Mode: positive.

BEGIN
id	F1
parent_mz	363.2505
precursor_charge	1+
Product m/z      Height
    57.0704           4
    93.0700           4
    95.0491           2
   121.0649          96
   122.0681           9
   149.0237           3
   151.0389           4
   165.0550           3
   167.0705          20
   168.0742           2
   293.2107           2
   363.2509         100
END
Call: Tentative composition C22H35O4+. A better scan would help confirm this. tR 3.6 min.
Chance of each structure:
  Dinorhyocholic acid, CC(C(=O)O)C1CCC2C3C(O)C(O)C4CC(O)CCC4(C)C3CCC12C as [M+H-H2O]+, p=0.09
  CC1C(=O)OC2CC3C4CCC5CC(O)C(O)CC5(C)C4CCC3(C)C21 as [M+H]+, p=0.07
  CC(C(=O)O)C1CCC2C3CCC4CC(O)CCC4(C)C3C(=O)CC12C as [M+H]+, p=0.05
  Dinoravicholic acid, CC(C(=O)O)C1C(O)CC2C3C(O)CC4CC(O)CCC4(C)C3CCC21C as [M+H-H2O]+, p=0.05
  not listed, p=0.74
Peak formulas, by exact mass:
  363.2509: C22H35O4+ precursor
  167.0705: C9H11O3+
  121.0649: C8H9O+
  57.0704: C4H9+

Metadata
Mass spectrometer: Q Exactive
Material: bedding
Run type: medium control
Study: ONR RatStudy
